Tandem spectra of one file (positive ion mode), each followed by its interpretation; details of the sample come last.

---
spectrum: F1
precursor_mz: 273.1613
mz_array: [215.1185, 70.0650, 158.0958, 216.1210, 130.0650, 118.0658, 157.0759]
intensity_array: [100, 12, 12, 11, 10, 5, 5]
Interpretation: By mass alone: 130.0650 C9H8N+, 118.0658 C8H8N+, 70.0650 C4H8N+. Candidate ion formulas, none certain: C16H21N2O2+ 0.32. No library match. It comes off at 8.5 min.

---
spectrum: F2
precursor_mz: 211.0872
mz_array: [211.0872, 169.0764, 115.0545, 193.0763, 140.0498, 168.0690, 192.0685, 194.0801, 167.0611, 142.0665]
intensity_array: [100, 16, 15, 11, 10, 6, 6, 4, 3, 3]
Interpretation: Mass differences fit H2O to 193.0763, C2H2O to 169.0764. [M+H]+ of C13H10N2O; a weak lead is 1-acetyl beta carboline, CC(=O)c1nccc2c1[nH]c1ccccc12 or something close to it. It comes off at 12.0 min.
Possible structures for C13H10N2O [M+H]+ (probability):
- 1-acetyl beta carboline, CC(=O)c1nccc2c1[nH]c1ccccc12 (48%)
- 1-(1H-perimidin-2-yl)ethanone, CC(=O)C1=Nc2cccc3cccc(c23)N1 (6%)
- 1-(9H-pyrido[3,4-b]indol-4-yl)ethanone, CC(=O)c1cncc2[nH]c3ccccc3c12 (3%)
- not listed (43%)

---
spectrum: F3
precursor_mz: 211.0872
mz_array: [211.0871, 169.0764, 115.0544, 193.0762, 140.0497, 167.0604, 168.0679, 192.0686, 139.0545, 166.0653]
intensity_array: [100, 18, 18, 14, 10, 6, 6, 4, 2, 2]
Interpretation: Mass differences fit H2O to 193.0762, C2H2O to 169.0764, CH3NO to 166.0653. [M+H]+ of C13H10N2O; a weak lead is 1-acetyl beta carboline, CC(=O)c1nccc2c1[nH]c1ccccc12 or something close to it. It comes off at 12.0 min.
Possible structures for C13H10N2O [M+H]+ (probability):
- 1-acetyl beta carboline, CC(=O)c1nccc2c1[nH]c1ccccc12 (48%)
- 1-(1H-perimidin-2-yl)ethanone, CC(=O)C1=Nc2cccc3cccc(c23)N1 (6%)
- 1-(9H-pyrido[3,4-b]indol-4-yl)ethanone, CC(=O)c1cncc2[nH]c3ccccc3c12 (3%)
- not listed (43%)

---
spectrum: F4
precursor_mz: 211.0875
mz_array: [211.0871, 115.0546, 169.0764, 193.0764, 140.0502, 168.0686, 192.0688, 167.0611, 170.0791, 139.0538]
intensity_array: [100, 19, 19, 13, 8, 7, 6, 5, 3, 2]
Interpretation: Mass differences fit H2O to 193.0764, C2H2O to 169.0764. [M+H]+ of C13H10N2O; a weak lead is 1-acetyl beta carboline, CC(=O)c1nccc2c1[nH]c1ccccc12 or something close to it. It comes off at 12.1 min.
Possible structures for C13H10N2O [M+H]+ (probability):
- 1-acetyl beta carboline, CC(=O)c1nccc2c1[nH]c1ccccc12 (48%)
- 1-(1H-perimidin-2-yl)ethanone, CC(=O)C1=Nc2cccc3cccc(c23)N1 (6%)
- 1-(9H-pyrido[3,4-b]indol-4-yl)ethanone, CC(=O)c1cncc2[nH]c3ccccc3c12 (3%)
- not listed (43%)

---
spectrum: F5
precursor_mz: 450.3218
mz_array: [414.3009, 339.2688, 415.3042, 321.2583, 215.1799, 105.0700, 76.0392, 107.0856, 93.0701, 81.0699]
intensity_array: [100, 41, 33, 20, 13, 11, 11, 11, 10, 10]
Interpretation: Mass differences fit 2 H2O to 414.3009. Glycoursodeoxycholic acid, CC(CCC(=O)NCC(=O)O)C1CCC2C3C(O)CC4CC(O)CCC4(C)C3CCC12C or a close isomer (C26H43NO5, [M+H]+). Class: Steroids and steroid derivatives. A better scan would help confirm this. It comes off at 13.4 min.
Possible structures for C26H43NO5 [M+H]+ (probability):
- Glycoursodeoxycholic acid, CC(CCC(=O)NCC(=O)O)C1CCC2C3C(O)CC4CC(O)CCC4(C)C3CCC12C (25%)
- Glycohyodeoxycholic acid, CC(CCC(=O)NCC(=O)O)C1CCC2C3CC(O)C4CC(O)CCC4(C)C3CCC12C (13%)
- glycodeoxycholic acid, CC(CCC(=O)NCC(=O)O)C1CCC2C3CCC4CC(O)CCC4(C)C3CC(O)C12C (11%)
- not listed (51%)

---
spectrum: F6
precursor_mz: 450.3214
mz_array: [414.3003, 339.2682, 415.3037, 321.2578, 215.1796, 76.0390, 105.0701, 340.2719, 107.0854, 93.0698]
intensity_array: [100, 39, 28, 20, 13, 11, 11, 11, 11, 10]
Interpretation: Mass differences fit 2 H2O to 414.3003. Glycoursodeoxycholic acid, CC(CCC(=O)NCC(=O)O)C1CCC2C3C(O)CC4CC(O)CCC4(C)C3CCC12C or a close isomer (C26H43NO5, [M+H]+). Class: Steroids and steroid derivatives. A better scan would help confirm this. It comes off at 13.4 min.
Possible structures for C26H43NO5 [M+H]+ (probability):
- Glycoursodeoxycholic acid, CC(CCC(=O)NCC(=O)O)C1CCC2C3C(O)CC4CC(O)CCC4(C)C3CCC12C (25%)
- Glycohyodeoxycholic acid, CC(CCC(=O)NCC(=O)O)C1CCC2C3CC(O)C4CC(O)CCC4(C)C3CCC12C (13%)
- glycodeoxycholic acid, CC(CCC(=O)NCC(=O)O)C1CCC2C3CCC4CC(O)CCC4(C)C3CC(O)C12C (11%)
- not listed (51%)

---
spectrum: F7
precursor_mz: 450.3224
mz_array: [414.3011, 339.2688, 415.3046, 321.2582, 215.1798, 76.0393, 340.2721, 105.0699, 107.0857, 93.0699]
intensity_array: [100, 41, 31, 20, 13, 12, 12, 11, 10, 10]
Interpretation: Mass differences fit 2 H2O to 414.3011. Likely Glycoursodeoxycholic acid, CC(CCC(=O)NCC(=O)O)C1CCC2C3C(O)CC4CC(O)CCC4(C)C3CCC12C or a close isomer (C26H43NO5, [M+H]+). Class: Steroids and steroid derivatives. A better scan would help confirm this. It comes off at 13.5 min.
Possible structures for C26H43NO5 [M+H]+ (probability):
- Glycoursodeoxycholic acid, CC(CCC(=O)NCC(=O)O)C1CCC2C3C(O)CC4CC(O)CCC4(C)C3CCC12C (22%)
- Glycohyodeoxycholic acid, CC(CCC(=O)NCC(=O)O)C1CCC2C3CC(O)C4CC(O)CCC4(C)C3CCC12C (11%)
- glycodeoxycholic acid, CC(CCC(=O)NCC(=O)O)C1CCC2C3CCC4CC(O)CCC4(C)C3CC(O)C12C (10%)
- not listed (57%)

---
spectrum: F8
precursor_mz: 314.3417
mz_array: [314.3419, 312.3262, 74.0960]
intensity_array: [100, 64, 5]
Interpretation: The ion is C20H44NO+. It comes off at 13.7 min.

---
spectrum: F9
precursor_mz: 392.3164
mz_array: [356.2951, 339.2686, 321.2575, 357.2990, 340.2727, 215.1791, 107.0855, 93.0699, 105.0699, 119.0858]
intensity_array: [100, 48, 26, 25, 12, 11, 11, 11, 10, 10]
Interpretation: Mass differences fit 2 H2O to 356.2951. [M+H]+ of C24H41NO3; a weak lead is CC(CCC(N)=O)C1CCC2C3CCC4CC(O)CCC4(C)C3CC(O)C12C or something close to it. Class: Steroids and steroid derivatives. It comes off at 13.9 min.
Possible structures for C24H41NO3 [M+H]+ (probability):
- CC(CCC(N)=O)C1CCC2C3CCC4CC(O)CCC4(C)C3CC(O)C12C (38%)
- CC(CCC(N)=O)C1CCC2C3C(O)CC4CC(O)CCC4(C)C3CCC12C (11%)
- not listed (51%)

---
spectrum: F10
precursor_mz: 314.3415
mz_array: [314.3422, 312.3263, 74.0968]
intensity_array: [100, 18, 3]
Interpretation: The ion is C20H44NO+. It comes off at 14.2 min.

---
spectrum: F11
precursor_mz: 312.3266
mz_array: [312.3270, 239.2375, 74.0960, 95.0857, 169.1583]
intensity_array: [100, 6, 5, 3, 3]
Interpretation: Ion C20H42NO+, likely [M+H]+ of C20H41NO; structure open. It comes off at 14.5 min.
Possible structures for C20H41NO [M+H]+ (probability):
- N,N-diethylhexadecanamide, CCCCCCCCCCCCCCCC(=O)N(CC)CC (33%)
- not listed (67%)

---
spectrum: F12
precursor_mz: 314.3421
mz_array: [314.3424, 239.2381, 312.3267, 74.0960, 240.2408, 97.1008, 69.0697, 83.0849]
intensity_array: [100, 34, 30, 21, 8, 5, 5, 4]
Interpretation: The ion is C20H44NO+. It comes off at 14.8 min.

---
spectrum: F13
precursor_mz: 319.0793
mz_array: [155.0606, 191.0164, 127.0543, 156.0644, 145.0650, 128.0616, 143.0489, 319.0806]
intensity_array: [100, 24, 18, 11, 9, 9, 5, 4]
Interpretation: Tentative composition C20H15O2S+. Much of the strong signal is not assigned to this ion. It comes off at 15.5 min.

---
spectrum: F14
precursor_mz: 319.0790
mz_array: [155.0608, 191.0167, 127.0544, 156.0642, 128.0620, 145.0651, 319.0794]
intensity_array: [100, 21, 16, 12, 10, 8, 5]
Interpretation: Tentative composition C20H15O2S+. Much of the strong signal is not assigned to this ion. It comes off at 15.7 min.

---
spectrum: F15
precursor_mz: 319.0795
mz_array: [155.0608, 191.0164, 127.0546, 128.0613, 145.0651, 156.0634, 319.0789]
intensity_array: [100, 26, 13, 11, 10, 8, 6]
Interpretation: Tentative composition C20H15O2S+. Much of the strong signal is not assigned to this ion. It comes off at 15.8 min.

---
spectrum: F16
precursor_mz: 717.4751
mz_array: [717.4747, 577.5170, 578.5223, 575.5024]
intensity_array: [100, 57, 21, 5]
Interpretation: Tentative composition C42H67N2NaO4P+. A better scan would help confirm this. It comes off at 18.6 min.

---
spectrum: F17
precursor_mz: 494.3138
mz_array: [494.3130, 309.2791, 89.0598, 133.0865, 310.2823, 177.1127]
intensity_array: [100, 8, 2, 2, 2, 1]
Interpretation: By mass alone: 133.0865 C6H13O3+, 89.0598 C4H9O2+. Often a marker: 133.0865 (polyethylene glycol unit), 89.0598 (polyethylene glycol unit); isomers are possible. No formula scored well. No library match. It comes off at 20.0 min.

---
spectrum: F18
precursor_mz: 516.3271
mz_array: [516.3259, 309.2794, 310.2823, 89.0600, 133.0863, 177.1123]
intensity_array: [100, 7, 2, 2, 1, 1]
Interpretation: By mass alone: 133.0863 C6H13O3+, 89.0600 C4H9O2+. Often a marker: 133.0863 (polyethylene glycol unit), 89.0600 (polyethylene glycol unit); isomers are possible. No formula scored well. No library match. It comes off at 20.0 min.

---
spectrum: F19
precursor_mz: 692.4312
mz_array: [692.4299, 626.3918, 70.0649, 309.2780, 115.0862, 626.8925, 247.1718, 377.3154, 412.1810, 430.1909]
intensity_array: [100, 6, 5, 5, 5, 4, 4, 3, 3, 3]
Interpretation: By mass alone: 115.0862 C5H11N2O+, 70.0649 C4H8N+. Often a marker: 70.0649 (proline immonium); isomers are possible. No formula scored well. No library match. It comes off at 20.1 min.

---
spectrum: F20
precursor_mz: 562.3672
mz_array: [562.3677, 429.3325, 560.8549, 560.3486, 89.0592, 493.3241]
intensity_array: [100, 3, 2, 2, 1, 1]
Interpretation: Tentative composition C27H58NNaO5PS+. It comes off at 21.0 min.

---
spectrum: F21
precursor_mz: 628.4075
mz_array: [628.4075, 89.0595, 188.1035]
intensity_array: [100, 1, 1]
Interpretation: [M+NH4]+ of C30H58O10S; a weak lead is CCCCCCCCC=CCCCCCCCCOCCOCCOCCOCCOCCOC(=O)CS(=O)(=O)O or something close to it. A better scan would help confirm this. It comes off at 21.0 min.
Possible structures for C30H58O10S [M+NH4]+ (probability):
- CCCCCCCCC=CCCCCCCCCOCCOCCOCCOCCOCCOC(=O)CS(=O)(=O)O (60%)
- not listed (40%)

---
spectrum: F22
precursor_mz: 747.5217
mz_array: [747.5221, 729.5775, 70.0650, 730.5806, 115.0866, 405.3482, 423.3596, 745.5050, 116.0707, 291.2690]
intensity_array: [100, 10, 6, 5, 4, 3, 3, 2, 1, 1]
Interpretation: By mass alone: 116.0707 C5H10NO2+, 115.0866 C5H11N2O+, 70.0650 C4H8N+. Often a marker: 70.0650 (proline immonium); isomers are possible. No formula scored well. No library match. It comes off at 21.1 min.

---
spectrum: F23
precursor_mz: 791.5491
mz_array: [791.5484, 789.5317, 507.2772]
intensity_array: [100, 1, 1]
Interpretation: The ion is C40H80NaO13+. Another ion of the same compound would help confirm this. It comes off at 21.2 min.

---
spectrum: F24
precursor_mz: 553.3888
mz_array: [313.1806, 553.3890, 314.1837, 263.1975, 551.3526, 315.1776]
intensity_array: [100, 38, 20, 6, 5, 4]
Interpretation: Ion C30H58NaO5S+, likely [M+Na]+ of C30H58O5S; structure open. It comes off at 22.6 min.
Possible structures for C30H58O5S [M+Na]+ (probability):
- Didodecyl 3,3'-sulphinylbispropionate, CCCCCCCCCCCCOC(=O)CC[S+]([O-])CCC(=O)OCCCCCCCCCCCC (37%)
- not listed (63%)

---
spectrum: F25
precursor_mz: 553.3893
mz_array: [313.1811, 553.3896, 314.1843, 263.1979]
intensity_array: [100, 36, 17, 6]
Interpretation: Ion C30H58NaO5S+, likely [M+Na]+ of C30H58O5S; structure open. It comes off at 22.6 min.
Possible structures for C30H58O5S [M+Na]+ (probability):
- Didodecyl 3,3'-sulphinylbispropionate, CCCCCCCCCCCCOC(=O)CC[S+]([O-])CCC(=O)OCCCCCCCCCCCC (37%)
- not listed (63%)

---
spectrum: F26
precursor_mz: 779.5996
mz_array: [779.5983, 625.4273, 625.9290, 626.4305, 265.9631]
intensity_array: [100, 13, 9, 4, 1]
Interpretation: Tentative composition C44H84NaO9+. A better scan would help confirm this. It comes off at 24.7 min.

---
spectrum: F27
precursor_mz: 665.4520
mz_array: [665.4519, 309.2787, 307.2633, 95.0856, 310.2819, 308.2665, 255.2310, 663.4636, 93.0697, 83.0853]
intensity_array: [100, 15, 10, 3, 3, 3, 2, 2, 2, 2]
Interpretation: By mass alone: 95.0856 C7H11+, 93.0697 C7H9+, 83.0853 C6H11+. No formula scored well. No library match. It comes off at 24.8 min.

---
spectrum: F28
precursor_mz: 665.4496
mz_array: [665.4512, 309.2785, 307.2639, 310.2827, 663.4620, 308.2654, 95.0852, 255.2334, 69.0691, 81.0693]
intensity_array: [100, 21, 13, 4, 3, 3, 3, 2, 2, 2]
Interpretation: By mass alone: 95.0852 C7H11+, 81.0693 C6H9+, 69.0691 C5H9+. No formula scored well. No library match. It comes off at 24.9 min.

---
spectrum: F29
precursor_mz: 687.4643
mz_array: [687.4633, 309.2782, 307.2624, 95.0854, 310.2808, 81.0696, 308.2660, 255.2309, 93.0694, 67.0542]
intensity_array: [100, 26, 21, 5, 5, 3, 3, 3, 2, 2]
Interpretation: By mass alone: 95.0854 C7H11+, 93.0694 C7H9+, 81.0696 C6H9+, 67.0542 C5H7+. No formula scored well. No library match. It comes off at 25.0 min.

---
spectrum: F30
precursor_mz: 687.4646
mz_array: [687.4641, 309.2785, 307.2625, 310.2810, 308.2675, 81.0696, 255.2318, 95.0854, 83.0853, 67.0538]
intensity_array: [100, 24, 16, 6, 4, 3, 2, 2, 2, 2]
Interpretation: By mass alone: 95.0854 C7H11+, 83.0853 C6H11+, 81.0696 C6H9+, 67.0538 C5H7+. No formula scored well. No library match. It comes off at 25.0 min.

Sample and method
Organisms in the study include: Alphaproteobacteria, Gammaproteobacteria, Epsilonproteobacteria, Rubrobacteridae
Mass spectrometer: maXis
Preparation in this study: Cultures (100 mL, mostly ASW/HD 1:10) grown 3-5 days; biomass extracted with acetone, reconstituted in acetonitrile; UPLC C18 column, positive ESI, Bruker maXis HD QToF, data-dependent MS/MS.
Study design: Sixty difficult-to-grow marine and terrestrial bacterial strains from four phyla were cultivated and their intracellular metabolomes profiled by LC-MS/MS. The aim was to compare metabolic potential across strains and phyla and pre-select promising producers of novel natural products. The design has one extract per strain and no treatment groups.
Extract: acetone extract of biomass
Method: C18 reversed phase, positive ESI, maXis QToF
Material: bacterial cells
Study: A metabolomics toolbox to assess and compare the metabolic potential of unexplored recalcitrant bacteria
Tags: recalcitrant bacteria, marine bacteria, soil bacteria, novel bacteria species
